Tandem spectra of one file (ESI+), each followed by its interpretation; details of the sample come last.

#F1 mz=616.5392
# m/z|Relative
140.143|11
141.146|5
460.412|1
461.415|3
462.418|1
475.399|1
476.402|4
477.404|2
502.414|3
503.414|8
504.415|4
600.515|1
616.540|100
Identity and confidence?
Likely inorganic or metal-containing ion. A better scan would help confirm this. Estimated probability 0.74. tR 21.9 min.

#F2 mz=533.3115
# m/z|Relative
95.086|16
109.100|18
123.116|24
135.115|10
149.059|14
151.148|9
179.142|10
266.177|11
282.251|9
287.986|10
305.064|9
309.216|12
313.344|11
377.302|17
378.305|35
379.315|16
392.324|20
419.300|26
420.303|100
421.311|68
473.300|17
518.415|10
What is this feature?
By mass alone: 151.148 C11H19+, 123.116 C9H15+, 109.100 C8H13+, 95.086 C7H11+. tR 23.8 min.

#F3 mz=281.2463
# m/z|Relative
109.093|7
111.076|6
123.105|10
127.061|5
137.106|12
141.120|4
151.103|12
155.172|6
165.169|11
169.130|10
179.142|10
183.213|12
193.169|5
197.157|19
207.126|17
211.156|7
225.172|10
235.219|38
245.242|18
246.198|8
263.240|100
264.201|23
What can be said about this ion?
Tentative composition C18H33O2+. Much of the strong signal is not assigned to this ion. tR 22.6 min.

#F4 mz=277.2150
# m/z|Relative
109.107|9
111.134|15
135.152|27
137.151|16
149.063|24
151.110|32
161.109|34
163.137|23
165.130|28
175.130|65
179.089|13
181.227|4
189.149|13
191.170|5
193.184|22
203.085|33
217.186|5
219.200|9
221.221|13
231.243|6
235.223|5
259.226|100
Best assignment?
The ion is C18H29O2+. A better scan would help confirm this. Much of the strong signal is not assigned to this ion. tR 22.1 min.

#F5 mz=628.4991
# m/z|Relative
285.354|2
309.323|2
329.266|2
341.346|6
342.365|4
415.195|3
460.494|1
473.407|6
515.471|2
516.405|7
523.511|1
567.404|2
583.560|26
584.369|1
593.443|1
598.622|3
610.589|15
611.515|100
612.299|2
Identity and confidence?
Tentative composition C32H70NO10+. A better scan would help confirm this. Much of the strong signal is not assigned to this ion. tR 23.0 min.

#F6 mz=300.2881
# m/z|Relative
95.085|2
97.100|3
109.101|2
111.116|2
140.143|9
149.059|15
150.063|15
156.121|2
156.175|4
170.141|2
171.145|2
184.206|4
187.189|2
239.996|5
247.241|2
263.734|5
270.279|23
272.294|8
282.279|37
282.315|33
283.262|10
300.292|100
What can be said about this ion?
Neutral losses: NH3 to 283.262, H2O to 282.279, CO to 272.294, CH2O to 270.279. By mass alone: 156.175 C10H22N+, 140.143 C9H18N+, 97.100 C7H13+, 95.085 C7H11+. tR 23.5 min.

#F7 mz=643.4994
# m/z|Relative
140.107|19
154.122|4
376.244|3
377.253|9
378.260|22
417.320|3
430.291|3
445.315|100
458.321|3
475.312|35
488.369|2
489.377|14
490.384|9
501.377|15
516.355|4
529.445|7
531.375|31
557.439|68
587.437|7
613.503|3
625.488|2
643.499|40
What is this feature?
Tentative formulas, best first: C34H67N4O7+ 0.15. tR 23.3 min.

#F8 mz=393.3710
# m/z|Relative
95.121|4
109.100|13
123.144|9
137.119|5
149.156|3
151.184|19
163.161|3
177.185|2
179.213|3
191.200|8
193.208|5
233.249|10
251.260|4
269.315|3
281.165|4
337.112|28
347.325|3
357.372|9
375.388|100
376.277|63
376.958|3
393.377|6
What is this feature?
Tentative composition C26H49O2+. A better scan would help confirm this. Much of the strong signal is not assigned to this ion. tR 23.2 min.

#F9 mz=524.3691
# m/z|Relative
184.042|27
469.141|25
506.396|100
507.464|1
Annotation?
The ion is C26H55NO7P+. Much of the strong signal is not assigned to this ion. tR 22.8 min.

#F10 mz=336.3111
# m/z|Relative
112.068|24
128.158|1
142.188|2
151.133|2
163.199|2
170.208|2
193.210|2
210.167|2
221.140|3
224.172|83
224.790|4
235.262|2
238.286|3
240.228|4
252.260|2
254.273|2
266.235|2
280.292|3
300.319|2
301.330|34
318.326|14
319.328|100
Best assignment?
The ion is C19H38N5+. A better scan would help confirm this. Much of the strong signal is not assigned to this ion. tR 22.3 min.

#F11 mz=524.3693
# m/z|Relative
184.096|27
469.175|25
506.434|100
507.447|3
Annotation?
The ion is C26H55NO7P+. A better scan would help confirm this. Much of the strong signal is not assigned to this ion. tR 21.8 min.

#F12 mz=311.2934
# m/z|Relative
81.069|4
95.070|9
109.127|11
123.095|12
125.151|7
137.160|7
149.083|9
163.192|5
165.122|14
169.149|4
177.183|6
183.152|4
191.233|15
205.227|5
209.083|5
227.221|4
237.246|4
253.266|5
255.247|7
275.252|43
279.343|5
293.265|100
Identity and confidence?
Tentative composition C20H39O2+. Much of the strong signal is not assigned to this ion. tR 23.1 min.

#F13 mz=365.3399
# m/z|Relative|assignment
95.085|41|C7H11+
97.101|18|C7H13+
107.085|10|C8H11+
109.101|67|C8H13+
111.116|22|C8H15+
121.101|18|C9H13+
123.080|11|C8H11O+
123.117|100|C9H15+
135.117|15|C10H15+
137.096|10|C9H13O+
137.132|30|C10H17+
139.111|10|C9H15O+
149.132|18|C11H17+
151.148|29|C11H19+
163.148|15|C12H19+
165.163|19|C12H21+
177.164|11|C13H21+
191.179|11|C14H23+
309.178|17|
309.205|12|
320.295|12|
347.296|16|
What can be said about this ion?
Likely formula C24H44O2 ([M+H]+, ion C24H45O2+). Estimated probability 0.78. tR 21.9 min.

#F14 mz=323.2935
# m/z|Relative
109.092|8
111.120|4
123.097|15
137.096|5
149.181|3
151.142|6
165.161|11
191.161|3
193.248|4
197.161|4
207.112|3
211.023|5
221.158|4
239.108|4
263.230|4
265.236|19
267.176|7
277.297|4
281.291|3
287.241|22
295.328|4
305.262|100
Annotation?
The ion is C21H39O2+. A better scan would help confirm this. Much of the strong signal is not assigned to this ion. tR 22.5 min.

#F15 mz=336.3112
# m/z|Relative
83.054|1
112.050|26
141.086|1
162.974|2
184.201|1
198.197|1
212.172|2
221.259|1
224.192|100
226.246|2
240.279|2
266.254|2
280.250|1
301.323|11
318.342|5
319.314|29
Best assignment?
The ion is C19H38N5+. A better scan would help confirm this. Much of the strong signal is not assigned to this ion. tR 23.8 min.

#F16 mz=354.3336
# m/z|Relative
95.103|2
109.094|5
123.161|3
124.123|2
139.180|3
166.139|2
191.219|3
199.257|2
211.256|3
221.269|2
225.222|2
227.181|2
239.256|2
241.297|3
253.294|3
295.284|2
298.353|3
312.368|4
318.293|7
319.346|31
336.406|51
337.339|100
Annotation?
Tentative composition C22H44NO2+. A better scan would help confirm this. Much of the strong signal is not assigned to this ion. tR 22.2 min.

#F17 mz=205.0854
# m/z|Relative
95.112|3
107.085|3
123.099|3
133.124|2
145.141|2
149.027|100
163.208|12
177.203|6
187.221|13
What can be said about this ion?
Tentative composition C12H13O3+. A better scan would help confirm this. Much of the strong signal is not assigned to this ion. tR 21.7 min.

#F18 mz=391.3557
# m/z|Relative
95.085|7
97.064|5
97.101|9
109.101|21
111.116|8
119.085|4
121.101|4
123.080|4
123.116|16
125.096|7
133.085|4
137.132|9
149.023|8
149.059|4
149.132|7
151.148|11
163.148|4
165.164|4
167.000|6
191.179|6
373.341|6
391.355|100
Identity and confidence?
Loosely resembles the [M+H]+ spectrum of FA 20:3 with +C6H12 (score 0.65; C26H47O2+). Tentative formulas, best first: C26H47O2+ 0.53. Assuming C26H47O2+: main product ions: 191.179 C14H23+, 165.164 C12H21+, 163.148 C12H19+, 151.148 C11H19+, 149.132 C11H17+, 137.132 C10H17+, 125.096 C8H13O+, 123.116 C9H15+, 123.080 C8H11O+, 121.101 C9H13+, 119.085 C9H11+, 111.116 C8H15+, 109.101 C8H13+, 97.101 C7H13+, 97.064 C6H9O+, 95.085 C7H11+. tR 22.1 min.

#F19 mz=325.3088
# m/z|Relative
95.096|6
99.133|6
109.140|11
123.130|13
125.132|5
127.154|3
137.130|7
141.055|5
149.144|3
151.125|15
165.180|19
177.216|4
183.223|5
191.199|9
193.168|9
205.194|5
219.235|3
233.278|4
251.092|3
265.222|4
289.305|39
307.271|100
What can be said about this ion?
The ion is C21H41O2+. A better scan would help confirm this. Much of the strong signal is not assigned to this ion. tR 22.6 min.

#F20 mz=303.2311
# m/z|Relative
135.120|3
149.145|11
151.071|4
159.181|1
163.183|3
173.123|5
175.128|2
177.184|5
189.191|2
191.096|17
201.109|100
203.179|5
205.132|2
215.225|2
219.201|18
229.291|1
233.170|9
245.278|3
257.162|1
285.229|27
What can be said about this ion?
Tentative composition C20H31O2+. A better scan would help confirm this. Much of the strong signal is not assigned to this ion. tR 23.7 min.

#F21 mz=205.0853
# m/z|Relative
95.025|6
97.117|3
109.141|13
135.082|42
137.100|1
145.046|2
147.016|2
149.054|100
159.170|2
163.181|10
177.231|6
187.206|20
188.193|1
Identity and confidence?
The ion is C12H13O3+. A better scan would help confirm this. Much of the strong signal is not assigned to this ion. tR 22.8 min.

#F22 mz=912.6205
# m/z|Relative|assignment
99.044|3|
111.044|3|
125.059|1|
133.086|7|C6H13O3+
155.070|3|
171.138|19|C10H19O2+
177.112|1|
199.169|3|
227.200|19|C14H27O2+
309.278|100|C20H37O2+
353.305|1|
Best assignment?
Likely formula C46H86O16 ([M+NH4]+, ion C46H90NO16+). Estimated probability 0.82. tR 22.6 min.
Ranked candidates for C46H86O16 [M+NH4]+: CCCCCCCCC=CCCCCCCCC(=O)OCCOCCOCCOCCOCCOCCOCCOCCOCCOCCOCCOC(=O)CCCCC(=O)O (in silico) 16% | something else 84%

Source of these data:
Organism or sample type: Homo sapiens
Mass spectrometer: LTQ Orbitrap Velos
Preparation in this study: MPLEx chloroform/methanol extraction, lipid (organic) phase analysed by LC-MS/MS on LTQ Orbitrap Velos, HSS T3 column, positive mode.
Sample metadata: method: lipidomics, positive mode, HSS T3 column, LTQ Orbitrap Velos; time: 0 h; treatment: mock infection; extract: MPLEx chloroform phase (lipids); material: primary human microvascular endothelial cells
Project: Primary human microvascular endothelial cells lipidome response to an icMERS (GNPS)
